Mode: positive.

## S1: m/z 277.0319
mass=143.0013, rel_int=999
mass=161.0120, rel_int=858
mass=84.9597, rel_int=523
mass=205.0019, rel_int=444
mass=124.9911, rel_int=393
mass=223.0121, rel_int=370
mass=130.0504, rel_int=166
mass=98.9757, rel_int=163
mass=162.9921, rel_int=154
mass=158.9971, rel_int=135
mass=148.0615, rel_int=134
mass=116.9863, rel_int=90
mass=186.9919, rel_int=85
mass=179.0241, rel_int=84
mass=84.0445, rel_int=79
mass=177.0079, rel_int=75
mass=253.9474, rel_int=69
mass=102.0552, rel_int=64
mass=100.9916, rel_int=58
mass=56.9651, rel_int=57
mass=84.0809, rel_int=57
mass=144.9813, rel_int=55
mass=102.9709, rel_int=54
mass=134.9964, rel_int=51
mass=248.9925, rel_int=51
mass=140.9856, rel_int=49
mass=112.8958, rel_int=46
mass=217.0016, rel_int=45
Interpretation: Best ion formula, uncertain: C8H14KO8+. Another ion of the same compound would help confirm this. Much of the strong signal is not assigned to this ion. Retention 58 s.

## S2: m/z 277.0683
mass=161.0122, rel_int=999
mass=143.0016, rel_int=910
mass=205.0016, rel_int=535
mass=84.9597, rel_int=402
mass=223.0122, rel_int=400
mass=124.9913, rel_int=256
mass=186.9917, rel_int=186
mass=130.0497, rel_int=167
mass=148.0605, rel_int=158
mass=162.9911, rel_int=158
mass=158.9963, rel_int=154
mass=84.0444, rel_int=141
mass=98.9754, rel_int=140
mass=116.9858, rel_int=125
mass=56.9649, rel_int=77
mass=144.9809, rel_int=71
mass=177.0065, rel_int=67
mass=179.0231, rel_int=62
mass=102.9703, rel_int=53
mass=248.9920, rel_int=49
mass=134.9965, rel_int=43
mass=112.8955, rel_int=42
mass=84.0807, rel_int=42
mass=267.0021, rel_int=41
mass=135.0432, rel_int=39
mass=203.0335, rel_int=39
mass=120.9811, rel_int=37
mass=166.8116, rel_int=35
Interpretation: Probably not a sample metabolite as such: calcium adduct ion, CaC6H18N2O6Na+. (p = 0.77). Retention 58 s.

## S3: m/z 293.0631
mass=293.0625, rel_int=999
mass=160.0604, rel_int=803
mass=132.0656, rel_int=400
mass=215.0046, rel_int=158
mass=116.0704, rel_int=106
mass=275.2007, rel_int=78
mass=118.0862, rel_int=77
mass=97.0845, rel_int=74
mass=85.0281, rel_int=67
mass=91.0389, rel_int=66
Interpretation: Low-mass fragments fit 160.0604 C6H10NO4+, 132.0656 C5H10NO3+, 118.0862 C5H12NO2+, 116.0704 C5H10NO2+, 91.0389 C3H7O3+, 85.0281 C4H5O2+. Retention 60 s.

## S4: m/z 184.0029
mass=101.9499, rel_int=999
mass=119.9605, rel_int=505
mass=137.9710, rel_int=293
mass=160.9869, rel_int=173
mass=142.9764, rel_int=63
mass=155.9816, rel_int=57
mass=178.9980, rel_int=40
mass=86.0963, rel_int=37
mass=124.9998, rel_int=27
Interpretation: Reads as inorganic or metal-containing ion. (p = 0.80). Retention 61 s.

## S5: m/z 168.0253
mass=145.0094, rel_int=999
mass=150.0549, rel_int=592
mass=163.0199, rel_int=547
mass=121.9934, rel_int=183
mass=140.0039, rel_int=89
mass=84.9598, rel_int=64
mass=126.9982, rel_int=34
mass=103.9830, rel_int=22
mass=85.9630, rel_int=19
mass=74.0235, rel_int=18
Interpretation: Probably not a sample metabolite as such: magnesium adduct ion, MgC4H6N3O3+. (p = 0.63). Retention 61 s.

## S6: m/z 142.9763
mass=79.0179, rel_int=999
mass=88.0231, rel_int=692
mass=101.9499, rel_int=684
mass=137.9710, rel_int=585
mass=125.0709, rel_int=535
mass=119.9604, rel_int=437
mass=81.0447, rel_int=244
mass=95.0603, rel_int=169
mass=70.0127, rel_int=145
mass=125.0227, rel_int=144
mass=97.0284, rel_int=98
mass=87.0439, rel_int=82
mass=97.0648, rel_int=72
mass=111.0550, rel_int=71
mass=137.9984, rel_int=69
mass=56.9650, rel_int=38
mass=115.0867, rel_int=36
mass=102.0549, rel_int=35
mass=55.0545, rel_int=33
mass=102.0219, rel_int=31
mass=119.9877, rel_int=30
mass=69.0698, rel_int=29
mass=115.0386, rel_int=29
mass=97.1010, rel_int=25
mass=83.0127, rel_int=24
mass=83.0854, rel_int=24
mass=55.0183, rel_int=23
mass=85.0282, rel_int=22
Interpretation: No confident match or formula. Retention 62 s.

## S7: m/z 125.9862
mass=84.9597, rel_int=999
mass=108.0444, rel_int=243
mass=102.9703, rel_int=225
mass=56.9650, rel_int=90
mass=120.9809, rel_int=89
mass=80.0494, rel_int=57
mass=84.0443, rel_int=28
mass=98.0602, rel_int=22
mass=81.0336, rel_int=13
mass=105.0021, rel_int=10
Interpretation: Probably not a sample metabolite as such: calcium adduct ion, CaC3H4NO2+. (p = 0.65). Retention 68 s.

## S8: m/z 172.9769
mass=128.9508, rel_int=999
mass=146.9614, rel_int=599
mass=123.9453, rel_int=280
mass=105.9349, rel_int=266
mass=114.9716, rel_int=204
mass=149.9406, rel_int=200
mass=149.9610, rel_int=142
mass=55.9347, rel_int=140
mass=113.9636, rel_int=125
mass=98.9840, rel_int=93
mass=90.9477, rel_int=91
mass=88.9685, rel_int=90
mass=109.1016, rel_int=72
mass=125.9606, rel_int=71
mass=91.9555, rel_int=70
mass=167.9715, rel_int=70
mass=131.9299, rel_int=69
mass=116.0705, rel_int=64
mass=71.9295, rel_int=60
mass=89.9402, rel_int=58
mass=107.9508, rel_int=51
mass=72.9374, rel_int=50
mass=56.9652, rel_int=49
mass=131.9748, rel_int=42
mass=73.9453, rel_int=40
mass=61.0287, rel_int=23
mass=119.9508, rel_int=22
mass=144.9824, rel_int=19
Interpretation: Reads as inorganic or metal-containing ion. (p = 0.80). Retention 69 s.

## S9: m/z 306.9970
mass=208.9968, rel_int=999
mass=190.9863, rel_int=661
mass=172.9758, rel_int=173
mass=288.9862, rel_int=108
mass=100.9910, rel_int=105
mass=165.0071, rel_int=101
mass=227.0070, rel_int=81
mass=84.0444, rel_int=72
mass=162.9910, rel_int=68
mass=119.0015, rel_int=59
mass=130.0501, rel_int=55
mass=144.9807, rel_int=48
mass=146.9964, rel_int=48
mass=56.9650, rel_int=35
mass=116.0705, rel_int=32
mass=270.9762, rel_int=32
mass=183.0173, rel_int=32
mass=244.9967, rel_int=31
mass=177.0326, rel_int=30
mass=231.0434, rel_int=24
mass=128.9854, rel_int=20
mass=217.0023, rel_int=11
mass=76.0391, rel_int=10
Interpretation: Probably not a sample metabolite as such: calcium adduct ion, CaC8H11O10+. (p = 0.92). Retention 71 s.

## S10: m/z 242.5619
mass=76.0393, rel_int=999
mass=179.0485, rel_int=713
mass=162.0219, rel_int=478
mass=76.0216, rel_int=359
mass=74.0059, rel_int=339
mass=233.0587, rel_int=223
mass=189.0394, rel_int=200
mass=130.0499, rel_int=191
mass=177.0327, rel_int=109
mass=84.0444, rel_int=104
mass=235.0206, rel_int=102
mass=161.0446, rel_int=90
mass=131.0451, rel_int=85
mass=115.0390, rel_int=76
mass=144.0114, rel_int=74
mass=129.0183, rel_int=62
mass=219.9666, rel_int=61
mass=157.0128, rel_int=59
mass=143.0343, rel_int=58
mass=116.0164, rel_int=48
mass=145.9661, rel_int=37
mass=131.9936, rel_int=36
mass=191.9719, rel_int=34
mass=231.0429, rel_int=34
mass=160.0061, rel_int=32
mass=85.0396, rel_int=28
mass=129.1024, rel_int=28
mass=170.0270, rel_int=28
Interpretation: No annotation. Retention 72 s.

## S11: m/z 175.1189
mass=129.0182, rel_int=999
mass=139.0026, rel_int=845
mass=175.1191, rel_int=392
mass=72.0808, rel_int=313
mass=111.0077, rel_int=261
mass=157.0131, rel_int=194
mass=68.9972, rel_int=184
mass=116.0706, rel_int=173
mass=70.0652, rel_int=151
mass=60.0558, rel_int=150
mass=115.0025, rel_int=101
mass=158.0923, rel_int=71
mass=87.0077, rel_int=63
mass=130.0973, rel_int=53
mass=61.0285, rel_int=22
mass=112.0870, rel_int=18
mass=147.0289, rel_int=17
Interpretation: The ion is C6H15N4O2+. Much of the strong signal is not assigned to this ion. Retention 73 s.

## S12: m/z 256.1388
mass=189.0394, rel_int=999
mass=85.0284, rel_int=971, assignment=C4H5O2+
mass=145.0496, rel_int=681, assignment=C6H9O4+
mass=203.0551, rel_int=610
mass=161.0445, rel_int=435, assignment=C6H9O5+ loss of C3H13NO2
mass=143.0339, rel_int=400, assignment=C6H7O4+
mass=115.0390, rel_int=392, assignment=C5H7O3+
mass=157.0133, rel_int=359
mass=127.0390, rel_int=352, assignment=C6H7O3+
mass=129.0183, rel_int=345, assignment=C5H5O4+
mass=155.0815, rel_int=218
mass=124.0394, rel_int=212
mass=97.0285, rel_int=186, assignment=C5H5O2+
mass=171.0288, rel_int=180
mass=101.0234, rel_int=180, assignment=C4H5O3+
mass=163.0601, rel_int=140, assignment=C6H11O5+ loss of C3H11NO2
mass=57.0338, rel_int=127, assignment=C3H5O+
mass=133.0495, rel_int=102, assignment=C5H9O4+
mass=89.0234, rel_int=99, assignment=C3H5O3+
mass=91.0391, rel_int=91, assignment=C3H7O3+
mass=114.0549, rel_int=78
mass=73.0285, rel_int=74, assignment=C3H5O2+
mass=87.0442, rel_int=71, assignment=C4H7O2+
mass=59.0494, rel_int=70, assignment=C3H7O+
mass=99.0442, rel_int=60, assignment=C5H7O2+
mass=109.0287, rel_int=58, assignment=C6H5O2+
mass=69.0335, rel_int=43, assignment=C4H5O+
mass=71.0491, rel_int=43, assignment=C4H7O+
Interpretation: The ion is C9H22NO7+. Another ion of the same compound would help confirm this. (p = 0.94). Retention 74 s.

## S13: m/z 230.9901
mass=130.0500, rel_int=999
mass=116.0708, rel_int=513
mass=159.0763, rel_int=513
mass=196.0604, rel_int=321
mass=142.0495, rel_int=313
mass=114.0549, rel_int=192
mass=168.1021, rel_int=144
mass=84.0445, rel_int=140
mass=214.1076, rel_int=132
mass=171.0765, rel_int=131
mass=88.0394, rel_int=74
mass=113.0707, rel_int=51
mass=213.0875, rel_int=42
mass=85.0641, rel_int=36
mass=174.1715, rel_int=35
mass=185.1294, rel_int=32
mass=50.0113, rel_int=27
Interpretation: The ion is C6H8KO7+. Another ion of the same compound would help confirm this. Much of the strong signal is not assigned to this ion. Retention 74 s.

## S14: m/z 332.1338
mass=108.0808, rel_int=999, assignment=C7H10N+
mass=152.0706, rel_int=985, assignment=C8H10NO2+
mass=314.1232, rel_int=695, assignment=C14H20NO7+ loss of H2O
mass=332.1341, rel_int=382, assignment=C14H22NO8+ precursor
mass=136.0758, rel_int=224, assignment=C8H10NO+
mass=170.0811, rel_int=206, assignment=C8H12NO3+
mass=136.0620, rel_int=205
mass=123.0553, rel_int=184
mass=97.0285, rel_int=47, assignment=C5H5O2+
mass=124.0760, rel_int=46, assignment=C7H10NO+
mass=85.0283, rel_int=39
mass=69.0336, rel_int=18
mass=127.0386, rel_int=16
mass=87.0438, rel_int=15
mass=228.9896, rel_int=11
mass=150.0551, rel_int=11
Interpretation: [M+H]+ of C14H21NO8; a weak lead is Pyridoxine + O-Hex, Cc1ncc(COC2OC(CO)C(O)C(O)C2O)c(CO)c1O or something close to it. (p = 0.67). Retention 74 s.
Possible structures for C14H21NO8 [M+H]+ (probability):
- Pyridoxine + O-Hex, Cc1ncc(COC2OC(CO)C(O)C(O)C2O)c(CO)c1O: 24%
- Cc1ncc(COCC2OC(O)C(O)C(O)C2O)c(CO)c1O: 6%
- Cc1ncc(COC2(CO)OC(CO)C(O)C2O)c(CO)c1O: 4%
- not listed: 66%

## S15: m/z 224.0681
mass=118.0416, rel_int=999
mass=164.0471, rel_int=550, assignment=C5H11NO3P+ loss of C2H4O2
mass=136.0522, rel_int=507
mass=182.0577, rel_int=378, assignment=C5H13NO4P+ loss of C2H2O
mass=178.0627, rel_int=374, assignment=C6H13NO3P+ loss of CH2O2
mass=206.0578, rel_int=127, assignment=C7H13NO4P+ loss of H2O
mass=224.0690, rel_int=43, assignment=C7H15NO5P+ precursor
mass=56.0498, rel_int=41, assignment=C3H6N+
mass=88.0393, rel_int=37
mass=189.0391, rel_int=19
mass=101.0236, rel_int=15
mass=115.0388, rel_int=15
mass=143.0340, rel_int=12
mass=155.9749, rel_int=12
mass=157.0132, rel_int=11
mass=127.0389, rel_int=10
mass=93.9416, rel_int=10
Interpretation: Ion C7H15NO5P+, likely [M+H]+ of C7H14NO5P; structure open. (p = 0.71). Retention 74 s.
Possible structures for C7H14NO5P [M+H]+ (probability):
- N-acetylphosphinothricin, CC(=O)NC(CCP(C)(=O)O)C(=O)O: 39%
- not listed: 61%

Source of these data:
Source: Arabidopsis thaliana
Instrument: Q Exactive
Genotype: tt4-2 mutant expressing kava SPS2
Title: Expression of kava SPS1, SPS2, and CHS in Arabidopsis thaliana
Keywords: kava, Piper methysticum
